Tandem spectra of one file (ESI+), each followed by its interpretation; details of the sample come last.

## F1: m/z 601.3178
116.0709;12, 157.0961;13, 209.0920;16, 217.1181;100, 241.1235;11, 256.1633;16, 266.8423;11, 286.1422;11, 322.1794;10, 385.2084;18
By mass alone: 116.0709 C5H10NO2+. RT 171 s.

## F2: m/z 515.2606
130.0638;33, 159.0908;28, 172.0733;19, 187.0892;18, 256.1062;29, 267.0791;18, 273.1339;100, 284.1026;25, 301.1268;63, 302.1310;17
Best ion formula, uncertain: C25H35N6O6+. (p = 0.60). RT 217 s.
Annotated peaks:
130.0638 = C9H8N+
159.0908 = C10H11N2+
267.0791 = C20H11O+
284.1026 = C15H14N3O3+
Ranked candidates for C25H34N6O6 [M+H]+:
CC(C)C(NC(=O)C(Cc1c[nH]c2ccccc12)NC(=O)C(N)CC(N)=O)C(=O)N1CCCC1C(=O)O (in silico) (0.11)
something else (0.89)

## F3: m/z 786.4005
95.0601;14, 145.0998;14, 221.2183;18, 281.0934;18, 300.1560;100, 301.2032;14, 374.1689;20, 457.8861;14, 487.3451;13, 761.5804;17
By mass alone: 95.0601 C5H7N2+. RT 227 s.

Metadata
Organism or sample type: Pseudomonas aeruginosa
MS platform: maXis
This injection: strain: PACF09; treatment: no bicarbonate (control)
Title: Bicarbonate and Pseudomonas 3D
Keywords: 3D Microbial culture
Accession: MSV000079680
